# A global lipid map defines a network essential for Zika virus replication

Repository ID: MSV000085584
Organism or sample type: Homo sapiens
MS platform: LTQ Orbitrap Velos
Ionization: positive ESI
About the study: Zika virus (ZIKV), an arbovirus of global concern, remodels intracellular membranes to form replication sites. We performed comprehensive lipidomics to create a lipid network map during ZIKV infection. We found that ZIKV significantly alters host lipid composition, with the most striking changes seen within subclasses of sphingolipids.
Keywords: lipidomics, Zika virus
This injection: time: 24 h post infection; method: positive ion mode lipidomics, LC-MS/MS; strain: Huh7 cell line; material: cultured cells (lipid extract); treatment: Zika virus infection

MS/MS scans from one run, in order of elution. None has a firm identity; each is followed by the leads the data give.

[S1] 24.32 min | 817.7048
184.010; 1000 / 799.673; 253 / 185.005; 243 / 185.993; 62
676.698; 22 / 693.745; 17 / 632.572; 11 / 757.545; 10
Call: Ion formula probably C47H96N2O6P+. What was isolated is the M+2 isotope of that ion.

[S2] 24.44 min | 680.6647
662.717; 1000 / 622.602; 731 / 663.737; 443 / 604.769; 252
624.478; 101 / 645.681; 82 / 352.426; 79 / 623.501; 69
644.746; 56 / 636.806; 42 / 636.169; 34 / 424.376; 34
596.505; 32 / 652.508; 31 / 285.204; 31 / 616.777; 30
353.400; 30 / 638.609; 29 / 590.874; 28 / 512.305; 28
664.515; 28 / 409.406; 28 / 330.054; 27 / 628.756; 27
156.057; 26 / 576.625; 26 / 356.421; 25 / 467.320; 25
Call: Reads as inorganic or metal-containing ion. Confidence 0.65.

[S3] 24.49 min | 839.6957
656.631; 1000 / 780.624; 609 <C44H88NNaO6P+> / 146.982; 282 <C2H5NaO4P+> / 634.650; 78 <C42H84NO2+>
839.698; 52 <precursor> / 655.608; 12
Call: Ion C47H97N2NaO6P+, likely [M+Na]+ of C47H97N2O6P; structure open. Class: Sphingolipids. Confidence 0.76.

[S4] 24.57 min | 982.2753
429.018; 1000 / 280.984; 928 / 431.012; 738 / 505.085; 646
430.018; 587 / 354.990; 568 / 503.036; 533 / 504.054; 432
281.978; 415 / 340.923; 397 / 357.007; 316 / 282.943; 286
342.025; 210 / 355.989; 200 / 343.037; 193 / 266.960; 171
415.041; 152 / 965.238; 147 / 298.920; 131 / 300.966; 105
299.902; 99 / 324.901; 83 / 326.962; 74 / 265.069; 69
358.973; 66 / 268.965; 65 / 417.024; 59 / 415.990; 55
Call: Reads as siloxane background ion. A better scan would help confirm this. Confidence 0.93.

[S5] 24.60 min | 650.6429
632.634; 1000 <C42H82NO2+> / 284.295; 337 <C18H38NO+> / 266.284; 163 <C18H36N+> / 302.305; 81 <C18H40NO2+>
614.623; 68 <C42H80NO+> / 366.374; 31 / 650.644; 19 <precursor> / 349.347; 18
95.085; 17 / 109.101; 14 / 97.101; 12 / 254.285; 11
Call: A weak lead: Cer 42:1;O2, C42H83NO3, [M+H]+. Confidence 0.67.

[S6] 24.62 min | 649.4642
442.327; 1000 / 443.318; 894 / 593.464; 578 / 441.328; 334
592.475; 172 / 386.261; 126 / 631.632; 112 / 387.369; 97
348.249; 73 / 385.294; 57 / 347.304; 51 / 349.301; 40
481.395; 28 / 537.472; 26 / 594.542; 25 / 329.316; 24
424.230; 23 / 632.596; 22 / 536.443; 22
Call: Ion formula probably C42H64O3P+. What was isolated is the M+2 isotope of that ion.

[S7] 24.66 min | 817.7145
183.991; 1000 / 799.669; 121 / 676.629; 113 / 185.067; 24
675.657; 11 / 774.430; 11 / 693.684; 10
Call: Ion formula probably C47H98N2O6P+. This ion alone may not settle the call.

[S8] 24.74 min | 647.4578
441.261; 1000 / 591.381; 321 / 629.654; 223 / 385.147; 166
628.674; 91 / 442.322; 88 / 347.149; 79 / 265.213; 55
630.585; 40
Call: Ion formula C42H64O3P+; adduct and structure open. A better scan would help confirm this.

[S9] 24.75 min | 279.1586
149.023; 1000 <C8H5O3+> / 262.180; 47 / 128.954; 17 / 126.939; 10
Call: Ion C16H23O4+, likely [M+H]+ of C16H22O4; structure open. Class: Benzene and substituted derivatives. Confidence 0.98.
Candidates for C16H22O4 [M+H]+, with the chance of each: Dibutyl phthalate, CCCCOC(=O)c1ccccc1C(=O)OCCCC, p=30%; Diisobutyl phthalate, CC(C)COC(=O)c1ccccc1C(=O)OCC(C)C, p=11%; MEHP, CCCCC(CC)COC(=O)c1ccccc1C(=O)O, p=7%; Octyl hydrogen phthalate, CCCCCCCCOC(=O)c1ccccc1C(=O)O, p=5%; none of these, p=47%

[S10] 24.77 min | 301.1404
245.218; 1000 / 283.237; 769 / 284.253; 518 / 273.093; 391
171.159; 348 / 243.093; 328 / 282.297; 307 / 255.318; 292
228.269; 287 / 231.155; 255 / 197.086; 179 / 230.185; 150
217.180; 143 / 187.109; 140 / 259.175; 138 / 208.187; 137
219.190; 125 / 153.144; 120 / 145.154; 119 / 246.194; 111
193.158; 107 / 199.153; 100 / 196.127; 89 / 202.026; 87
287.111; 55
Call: Ion formula C16H22NaO4+; adduct and structure open. This ion alone may not settle the call.

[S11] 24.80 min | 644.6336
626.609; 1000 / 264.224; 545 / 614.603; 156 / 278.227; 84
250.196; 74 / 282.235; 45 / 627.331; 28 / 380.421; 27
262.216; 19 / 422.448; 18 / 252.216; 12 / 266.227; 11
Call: Ion formula C43H82NO2+; adduct and structure open. A better scan would help confirm this. Some main peaks are unassigned, so the spectrum may be mixed.

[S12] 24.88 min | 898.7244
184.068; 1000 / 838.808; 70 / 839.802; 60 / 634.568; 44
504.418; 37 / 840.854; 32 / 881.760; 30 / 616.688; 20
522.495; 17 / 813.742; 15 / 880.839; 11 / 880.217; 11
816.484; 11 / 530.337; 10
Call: Ion formula C52H101NO8P+; adduct and structure open. Some main peaks are unassigned, so the spectrum may be mixed.

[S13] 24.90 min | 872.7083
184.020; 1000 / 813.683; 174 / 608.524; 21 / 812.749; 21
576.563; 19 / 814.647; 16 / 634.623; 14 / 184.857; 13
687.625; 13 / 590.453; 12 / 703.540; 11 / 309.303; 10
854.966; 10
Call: Ion formula C50H99NO8P+; adduct and structure open. A better scan would help confirm this.

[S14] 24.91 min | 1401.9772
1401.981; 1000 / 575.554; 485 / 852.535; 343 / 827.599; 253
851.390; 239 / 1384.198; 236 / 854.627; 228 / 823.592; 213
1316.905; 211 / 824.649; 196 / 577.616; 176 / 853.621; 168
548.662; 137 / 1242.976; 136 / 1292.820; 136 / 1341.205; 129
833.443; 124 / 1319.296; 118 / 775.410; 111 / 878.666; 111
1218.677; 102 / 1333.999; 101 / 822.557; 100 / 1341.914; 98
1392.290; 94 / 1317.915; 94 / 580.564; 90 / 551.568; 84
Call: Ion formula probably C77H143O17P2+. This ion alone may not settle the call. Some main peaks are unassigned, so the spectrum may be mixed.

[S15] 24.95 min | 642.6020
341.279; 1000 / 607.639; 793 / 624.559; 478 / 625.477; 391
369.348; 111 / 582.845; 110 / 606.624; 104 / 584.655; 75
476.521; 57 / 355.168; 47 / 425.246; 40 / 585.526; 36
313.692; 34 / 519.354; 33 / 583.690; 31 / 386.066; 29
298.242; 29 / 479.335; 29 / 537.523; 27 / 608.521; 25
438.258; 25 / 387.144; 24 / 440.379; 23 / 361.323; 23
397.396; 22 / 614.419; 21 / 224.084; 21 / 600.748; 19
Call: Ion formula probably C39H80NO5+. Some main peaks are unassigned, so the spectrum may be mixed.

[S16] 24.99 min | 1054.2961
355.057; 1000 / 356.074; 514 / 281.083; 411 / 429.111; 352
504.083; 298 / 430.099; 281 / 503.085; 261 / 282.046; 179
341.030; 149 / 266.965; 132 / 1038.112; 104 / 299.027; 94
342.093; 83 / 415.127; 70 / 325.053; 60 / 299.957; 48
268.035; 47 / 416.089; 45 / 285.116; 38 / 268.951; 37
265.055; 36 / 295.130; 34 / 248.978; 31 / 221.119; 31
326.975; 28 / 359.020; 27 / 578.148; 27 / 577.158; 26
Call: Reads as siloxane background ion. A better scan would help confirm this. Confidence 0.93.

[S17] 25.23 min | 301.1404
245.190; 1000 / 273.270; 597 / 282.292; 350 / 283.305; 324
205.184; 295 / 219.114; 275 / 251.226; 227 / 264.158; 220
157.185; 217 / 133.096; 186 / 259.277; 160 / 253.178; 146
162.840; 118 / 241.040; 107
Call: Ion formula probably C16H22NaO4+. A better scan would help confirm this.

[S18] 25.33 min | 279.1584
149.023; 1000 <C8H5O3+> / 262.181; 33 / 241.033; 14 / 227.821; 13
227.187; 13 / 257.129; 12 / 135.849; 12 / 239.159; 11
Call: Ion C16H23O4+, likely [M+H]+ of C16H22O4; structure open. Class: Benzene and substituted derivatives. Confidence 0.82.
Candidates for C16H22O4 [M+H]+, with the chance of each: Dibutyl phthalate, CCCCOC(=O)c1ccccc1C(=O)OCCCC, p=29%; Diisobutyl phthalate, CC(C)COC(=O)c1ccccc1C(=O)OCC(C)C, p=8%; Octyl hydrogen phthalate, CCCCCCCCOC(=O)c1ccccc1C(=O)O, p=6%; none of these, p=57%

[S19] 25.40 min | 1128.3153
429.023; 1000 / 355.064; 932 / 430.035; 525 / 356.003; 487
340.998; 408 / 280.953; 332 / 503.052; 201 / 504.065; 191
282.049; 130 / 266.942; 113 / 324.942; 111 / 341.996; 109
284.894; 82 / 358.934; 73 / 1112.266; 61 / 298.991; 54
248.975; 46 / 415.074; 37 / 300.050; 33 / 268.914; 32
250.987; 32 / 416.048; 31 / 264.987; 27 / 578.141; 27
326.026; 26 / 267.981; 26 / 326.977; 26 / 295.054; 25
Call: Reads as siloxane background ion. A better scan would help confirm this. Confidence 0.93.
